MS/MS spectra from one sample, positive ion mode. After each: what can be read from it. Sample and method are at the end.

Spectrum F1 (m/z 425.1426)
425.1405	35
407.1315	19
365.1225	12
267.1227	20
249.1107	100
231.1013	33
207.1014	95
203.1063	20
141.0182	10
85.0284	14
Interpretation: Ion formula C20H25O10+; adduct and structure open. Confidence 0.98. It comes off at 639 s.
Peak assignments: 85.0284 C4H5O2+ | 141.0182 C6H5O4+ | 203.1063 C13H15O2+ | 207.1014 C12H15O3+ | 231.1013 C14H15O3+ | 267.1227 C14H19O5+ | 365.1225 C18H21O8+ | 425.1405 precursor

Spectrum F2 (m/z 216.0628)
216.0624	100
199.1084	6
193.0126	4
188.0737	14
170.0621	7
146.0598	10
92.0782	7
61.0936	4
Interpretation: Ion formula probably C10H11NNaO3+. This ion alone may not settle the call. It comes off at 640 s.

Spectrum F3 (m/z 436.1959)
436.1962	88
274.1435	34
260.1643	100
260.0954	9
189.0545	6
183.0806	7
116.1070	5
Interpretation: Tentatively Propranolol glucuronide, CC(C)NCC(COc1cccc2ccccc12)OC1OC(C(=O)O)C(O)C(O)C1O or a related isomer (C22H29NO8, [M+H]+). Confidence 0.69. It comes off at 640 s.
Possible structures for C22H29NO8 [M+H]+ (probability): Propranolol glucuronide, CC(C)NCC(COc1cccc2ccccc12)OC1OC(C(=O)O)C(O)C(O)C1O, p=69% | CC(C)N(CC(O)COc1cccc2ccccc12)C1OC(C(=O)O)C(O)C(O)C1O (in silico), p=3% | none of these, p=28%
Peak assignments: 116.1070 C6H14NO+ | 183.0806 C13H11O+ | 189.0545 C11H9O3+ | 260.1643 C16H22NO2+ | 274.1435 C16H20NO3+ | 436.1962 precursor

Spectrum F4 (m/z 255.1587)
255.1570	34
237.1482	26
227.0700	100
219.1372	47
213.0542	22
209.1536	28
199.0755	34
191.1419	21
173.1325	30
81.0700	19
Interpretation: Ion formula C14H23O4+; adduct and structure open. Confidence 0.92. It comes off at 641 s.
Peak assignments: 81.0700 C6H9+ | 173.1325 C13H17+ | 209.1536 C13H21O2+ | 219.1372 C14H19O2+ | 237.1482 C14H21O3+ | 255.1570 precursor

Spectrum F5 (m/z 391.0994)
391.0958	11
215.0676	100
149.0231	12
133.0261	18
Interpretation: Likely formula C17H20O9 ([M+Na]+, ion C17H20NaO9+). Likely class: Organooxygen compounds. Confidence 0.77. It comes off at 641 s.
Peak assignments: 133.0261 C6H6NaO2+ | 149.0231 C8H5O3+ | 215.0676 C11H12NaO3+ | 391.0958 precursor

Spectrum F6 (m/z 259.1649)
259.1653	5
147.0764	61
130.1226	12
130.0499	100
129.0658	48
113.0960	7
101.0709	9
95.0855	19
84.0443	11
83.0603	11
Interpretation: Tentatively 4-methylhexanoylglutamine, CCC(C)CCC(=O)NC(CCC(N)=O)C(=O)O or a related isomer (C12H22N2O4, [M+H]+). Likely class: Carboxylic acids and derivatives. Confidence 0.53. It comes off at 642 s.
Possible structures for C12H22N2O4 [M+H]+ (probability): Gln-C7:0, CCCCCCC(=O)NC(CCC(N)=O)C(=O)O, p=30% | 4-methylhexanoylglutamine, CCC(C)CCC(=O)NC(CCC(N)=O)C(=O)O, p=14% | CC(C)CCCC(=O)NC(CCC(N)=O)C(=O)O (in silico), p=4% | none of these, p=52%
Peak assignments: 83.0603 C4H7N2+ | 84.0443 C4H6NO+ | 95.0855 C7H11+ | 101.0709 C4H9N2O+ | 113.0960 C7H13O+ | 129.0658 C5H9N2O2+ | 130.0499 C5H8NO3+ | 130.1226 C7H16NO+ | 147.0764 C5H11N2O3+ | 259.1653 precursor

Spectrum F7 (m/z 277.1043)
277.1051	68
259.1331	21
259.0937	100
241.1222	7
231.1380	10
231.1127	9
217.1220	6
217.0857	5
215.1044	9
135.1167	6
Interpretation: Likely formula C13H18O5 ([M+Na]+, ion C13H18NaO5+). Confidence 0.87. It comes off at 642 s.
Peak assignments: 135.1167 C10H15+ | 215.1044 C12H16NaO2+ | 217.0857 C13H13O3+ | 259.0937 C13H16NaO4+ | 277.1051 precursor

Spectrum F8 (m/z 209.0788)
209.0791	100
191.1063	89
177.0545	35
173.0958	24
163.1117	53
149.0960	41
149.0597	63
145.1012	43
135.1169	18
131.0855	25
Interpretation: Fragments with one fitting formula: 149.0960 C10H13O+. It comes off at 643 s.

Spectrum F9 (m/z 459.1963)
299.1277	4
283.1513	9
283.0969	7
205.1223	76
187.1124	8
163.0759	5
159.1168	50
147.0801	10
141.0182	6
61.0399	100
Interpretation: Fragments with one fitting formula: 159.1168 C12H15+, 141.0182 C6H5O4+. It comes off at 645 s.

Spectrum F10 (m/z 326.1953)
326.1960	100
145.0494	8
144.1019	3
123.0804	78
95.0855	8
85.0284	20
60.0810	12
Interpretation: Tentatively the lipid CAR 10:3;O (C17H27NO5, [M+H]+). Confidence 0.58. It comes off at 647 s.
Peak assignments: 60.0810 C3H10N+ | 85.0284 C4H5O2+ | 95.0855 C7H11+ | 123.0804 C8H11O+ | 144.1019 C7H14NO2+ | 145.0494 C6H9O4+ | 326.1960 precursor

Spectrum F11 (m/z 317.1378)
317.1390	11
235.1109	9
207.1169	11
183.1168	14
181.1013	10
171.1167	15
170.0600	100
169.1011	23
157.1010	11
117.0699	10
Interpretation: Ion formula C18H21O5+; adduct and structure open. Some main peaks are unassigned, so the spectrum may be mixed. It comes off at 648 s.

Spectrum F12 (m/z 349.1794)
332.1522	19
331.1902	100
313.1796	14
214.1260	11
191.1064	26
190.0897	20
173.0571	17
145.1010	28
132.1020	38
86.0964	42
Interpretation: Ion formula probably C15H29N2O5S+. This ion alone may not settle the call. Confidence 0.69. It comes off at 648 s.
Peak assignments: 86.0964 C5H12N+ | 132.1020 C6H14NO2+ | 145.1010 C11H13+ | 190.0897 C8H16NO2S+ | 191.1064 C12H15O2+ | 214.1260 C11H20NOS+ | 332.1522 C15H26NO5S+

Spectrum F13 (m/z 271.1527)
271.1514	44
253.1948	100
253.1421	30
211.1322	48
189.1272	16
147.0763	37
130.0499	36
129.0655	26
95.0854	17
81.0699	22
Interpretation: Losses from the precursor: H2O to 253.1421, C2H4O2 to 211.1322. Fragments with one fitting formula: 95.0854 C7H11+, 81.0699 C6H9+. It comes off at 651 s.

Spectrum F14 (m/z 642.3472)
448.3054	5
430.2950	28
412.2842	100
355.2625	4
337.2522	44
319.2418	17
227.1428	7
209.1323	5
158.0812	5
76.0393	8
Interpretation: Tentatively CC(CCC(=O)NCC(=O)O)C1CCC2C3C(O)CC4CC(OC5OC(C(=O)O)C(O)C(O)C5O)CCC4(C)C3CC(O)C12C or a related isomer (C32H51NO12, [M+H]+). Likely class: Steroids and steroid derivatives. Confidence 0.52. It comes off at 651 s.
Possible structures for C32H51NO12 [M+H]+ (probability): CC(CCC(=O)NCC(=O)O)C1CCC2C3C(O)CC4CC(OC5OC(C(=O)O)C(O)C(O)C5O)CCC4(C)C3CC(O)C12C, p=19% | CC(CCC(=O)NCC(=O)O)C1CCC2C3CCC4CC(OC5OC(C(=O)O)C(O)C(O)C5O)CC(O)C4(C)C3CC(O)C12C, p=4% | CC(CCC(=O)NCC(=O)O)C1CCC2C3C(O)CC4CC(O)CCC4(C)C3CC(OC3OC(C(=O)O)C(O)C(O)C3O)C12C (in silico), p=3% | none of these, p=74%
Peak assignments: 76.0393 C2H6NO2+ | 158.0812 C7H12NO3+ | 209.1323 C16H17+ | 227.1428 C16H19O+ | 319.2418 C24H31+ | 337.2522 C24H33O+ | 355.2625 C24H35O2+ | 412.2842 C26H38NO3+ | 430.2950 C26H40NO4+ | 448.3054 C26H42NO5+

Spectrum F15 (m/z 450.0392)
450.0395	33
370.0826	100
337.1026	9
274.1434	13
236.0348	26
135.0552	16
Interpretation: Tentatively Cc1c(OCC(F)(F)F)ccnc1CSc1nc2ccc(OS(=O)(=O)O)cc2[nH]1 or a related isomer (C16H14F3N3O5S2, [M+H]+). Confidence 0.51. It comes off at 652 s.
Possible structures for C16H14F3N3O5S2 [M+H]+ (probability): Cc1c(OCC(F)(F)F)ccnc1CSc1nc2ccc(OS(=O)(=O)O)cc2[nH]1, p=26% | Cc1c(OCC(F)(F)F)ccnc1CSc1nc2c(OS(=O)(=O)O)cccc2[nH]1, p=21% | none of these, p=53%
Peak assignments: 135.0552 C7H7N2O+ | 370.0826 C16H15F3N3O2S+ | 450.0395 precursor

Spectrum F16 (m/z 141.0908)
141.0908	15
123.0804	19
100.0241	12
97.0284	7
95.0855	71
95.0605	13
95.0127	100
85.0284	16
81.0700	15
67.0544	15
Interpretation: Ion formula C8H13O2+; adduct and structure open. Confidence 0.99. It comes off at 652 s.
Peak assignments: 67.0544 C5H7+ | 81.0700 C6H9+ | 85.0284 C4H5O2+ | 95.0855 C7H11+ | 97.0284 C5H5O2+ | 123.0804 C8H11O+ | 141.0908 precursor

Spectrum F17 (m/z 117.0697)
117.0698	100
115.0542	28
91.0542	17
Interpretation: Ion formula C9H9+; adduct and structure open. It comes off at 652 s.

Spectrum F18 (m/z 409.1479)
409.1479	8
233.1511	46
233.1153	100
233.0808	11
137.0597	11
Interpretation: Likely formula C18H26O9 ([M+Na]+, ion C18H26NaO9+). Confidence 0.88. It comes off at 653 s.
Peak assignments: 137.0597 C8H9O2+ | 233.0808 C13H13O4+ | 233.1153 C12H18NaO3+ | 233.1511 C13H22NaO2+ | 409.1479 precursor

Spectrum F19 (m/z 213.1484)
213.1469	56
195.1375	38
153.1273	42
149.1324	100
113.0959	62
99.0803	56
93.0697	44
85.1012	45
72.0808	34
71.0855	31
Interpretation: Losses from the precursor: H2O to 195.1375, C2H4O2 to 153.1273, CH2O2 + H2O to 149.1324. Fragments with one fitting formula: 153.1273 C10H17O+, 149.1324 C11H17+, 113.0959 C7H13O+, 99.0803 C6H11O+, 93.0697 C7H9+, 85.1012 C6H13+, 71.0855 C5H11+. It comes off at 653 s.

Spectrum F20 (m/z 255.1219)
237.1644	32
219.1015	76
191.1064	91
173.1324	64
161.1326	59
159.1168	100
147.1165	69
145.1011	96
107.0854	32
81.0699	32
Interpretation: Ion formula probably C13H19O5+. Confidence 0.63. It comes off at 653 s.
Peak assignments: 81.0699 C6H9+ | 107.0854 C8H11+ | 145.1011 C11H13+ | 147.1165 C11H15+ | 159.1168 C12H15+ | 191.1064 C12H15O2+ | 219.1015 C13H15O3+

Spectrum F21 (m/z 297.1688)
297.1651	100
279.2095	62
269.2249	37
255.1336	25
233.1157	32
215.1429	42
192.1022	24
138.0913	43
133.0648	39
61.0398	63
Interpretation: Fragments with one fitting formula: 138.0913 C8H12NO+. It comes off at 654 s.

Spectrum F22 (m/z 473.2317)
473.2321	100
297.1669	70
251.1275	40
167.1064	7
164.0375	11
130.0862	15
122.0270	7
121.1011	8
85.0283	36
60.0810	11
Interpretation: Ion formula probably C22H37N2O7S+. Confidence 0.51. It comes off at 655 s.
Possible structures for C22H36N2O7S [M+H]+ (probability): CCCC=CC=CC(CC(=O)OC(CC(=O)[O-])C[N+](C)(C)C)SCC(NC(C)=O)C(=O)O (in silico), p=11% | none of these, p=89%
Peak assignments: 60.0810 C3H10N+ | 85.0283 C4H5O2+ | 121.1011 C9H13+ | 122.0270 C3H8NO2S+ | 130.0862 C6H12NO2+ | 164.0375 C5H10NO3S+ | 167.1064 C10H15O2+ | 251.1275 C14H19O4+ | 297.1669 C20H25S+ | 473.2321 precursor

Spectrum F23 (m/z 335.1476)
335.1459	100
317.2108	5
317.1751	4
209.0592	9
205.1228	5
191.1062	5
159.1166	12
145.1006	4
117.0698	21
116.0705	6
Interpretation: Losses from the precursor: C6H8O6 to 159.1166. Fragments with one fitting formula: 159.1166 C12H15+, 145.1006 C11H13+, 117.0698 C9H9+, 116.0705 C5H10NO2+. It comes off at 656 s.

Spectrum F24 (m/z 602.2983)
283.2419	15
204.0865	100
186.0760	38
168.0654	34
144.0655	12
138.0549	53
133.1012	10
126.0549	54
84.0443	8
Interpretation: Ion formula probably C29H48NO10S+. Confidence 0.61. It comes off at 657 s.
Peak assignments: 84.0443 C4H6NO+ | 126.0549 C6H8NO2+ | 133.1012 C10H13+ | 138.0549 C7H8NO2+ | 144.0655 C6H10NO3+ | 168.0654 C8H10NO3+ | 186.0760 C8H12NO4+ | 204.0865 C8H14NO5+ | 283.2419 C21H31+

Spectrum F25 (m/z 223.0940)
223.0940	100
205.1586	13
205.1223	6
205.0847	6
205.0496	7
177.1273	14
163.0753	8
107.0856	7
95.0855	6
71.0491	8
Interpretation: Ion formula probably C10H16NaO4+. This scan alone may not settle the call. It comes off at 659 s.

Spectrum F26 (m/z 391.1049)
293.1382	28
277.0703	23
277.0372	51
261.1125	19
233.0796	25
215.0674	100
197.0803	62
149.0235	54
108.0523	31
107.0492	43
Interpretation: Fragments with one fitting formula: 107.0492 C7H7O+. It comes off at 659 s.

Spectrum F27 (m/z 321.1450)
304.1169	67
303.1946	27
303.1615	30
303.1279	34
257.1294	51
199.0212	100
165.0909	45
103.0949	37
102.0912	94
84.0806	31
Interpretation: Ion formula probably C16H21N2O5+. This scan alone may not settle the call. It comes off at 659 s.

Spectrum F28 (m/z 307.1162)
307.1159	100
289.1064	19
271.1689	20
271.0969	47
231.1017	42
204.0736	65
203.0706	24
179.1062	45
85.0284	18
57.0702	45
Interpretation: Losses from the precursor: H2O to 289.1064. Fragments with one fitting formula: 85.0284 C4H5O2+, 57.0702 C4H9+. It comes off at 660 s.

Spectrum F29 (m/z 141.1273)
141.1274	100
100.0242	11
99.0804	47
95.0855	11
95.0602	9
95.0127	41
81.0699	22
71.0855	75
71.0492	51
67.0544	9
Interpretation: Likely formula C9H16O ([M+H]+, ion C9H17O+). Confidence 0.73. It comes off at 661 s.
Peak assignments: 67.0544 C5H7+ | 71.0492 C4H7O+ | 71.0855 C5H11+ | 81.0699 C6H9+ | 95.0855 C7H11+ | 99.0804 C6H11O+ | 141.1274 precursor

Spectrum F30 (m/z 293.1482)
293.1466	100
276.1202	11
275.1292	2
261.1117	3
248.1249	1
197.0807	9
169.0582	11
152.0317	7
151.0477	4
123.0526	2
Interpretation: Tentatively the lipid FA 8:1 amide of glutamine (C13H22N2O4, [M+Na]+). Confidence 0.57. It comes off at 661 s.
Peak assignments: 123.0526 C4H8N2NaO+ | 151.0477 C5H8N2NaO2+ | 152.0317 C5H7NNaO3+ | 169.0582 C5H10N2NaO3+ | 197.0807 C10H13O4+ | 248.1249 C12H19NNaO3+ | 276.1202 C13H19NNaO4+ | 293.1466 precursor

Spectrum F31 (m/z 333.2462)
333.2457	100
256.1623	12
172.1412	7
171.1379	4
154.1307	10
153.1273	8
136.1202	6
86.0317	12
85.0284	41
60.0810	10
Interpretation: Fragments with one fitting formula: 171.1379 C10H19O2+, 85.0284 C4H5O2+, 60.0810 C3H10N+. Commonly read as 85.0284 (the acylcarnitine marker), though other structures fit. It comes off at 661 s.

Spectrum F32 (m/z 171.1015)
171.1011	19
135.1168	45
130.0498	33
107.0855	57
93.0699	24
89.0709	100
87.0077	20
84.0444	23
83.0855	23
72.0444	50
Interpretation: Ion formula C9H15O3+; adduct and structure open. It comes off at 662 s.

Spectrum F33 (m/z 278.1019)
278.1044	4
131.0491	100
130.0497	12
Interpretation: [M+H]+ of C14H15NO5; best candidate, uncertain: 2-[[(E)-3-phenylprop-2-enoyl]amino]pentanedioic acid, O=C(O)CCC(NC(=O)C=Cc1ccccc1)C(=O)O. Likely class: Carboxylic acids and derivatives. Confidence 0.58. It comes off at 664 s.
Possible structures for C14H15NO5 [M+H]+ (probability): 2-[[(E)-3-phenylprop-2-enoyl]amino]pentanedioic acid, O=C(O)CCC(NC(=O)C=Cc1ccccc1)C(=O)O, p=58% | 2-[(4-ethenylbenzoyl)amino]pentanedioic acid, C=Cc1ccc(C(=O)NC(CCC(=O)O)C(=O)O)cc1, p=16% | none of these, p=26%
Peak assignments: 130.0497 C5H8NO3+ | 131.0491 C9H7O+ | 278.1044 precursor

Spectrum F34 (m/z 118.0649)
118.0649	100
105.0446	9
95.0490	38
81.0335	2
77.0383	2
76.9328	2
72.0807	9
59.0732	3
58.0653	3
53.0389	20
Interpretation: Ion formula C8H8N+; adduct and structure open. It comes off at 665 s.

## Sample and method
Organism: Homo sapiens
Preparation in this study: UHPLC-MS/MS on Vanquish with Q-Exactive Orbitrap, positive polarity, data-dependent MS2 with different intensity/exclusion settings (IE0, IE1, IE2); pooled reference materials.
Material: urine
Treatment: smokers
Method: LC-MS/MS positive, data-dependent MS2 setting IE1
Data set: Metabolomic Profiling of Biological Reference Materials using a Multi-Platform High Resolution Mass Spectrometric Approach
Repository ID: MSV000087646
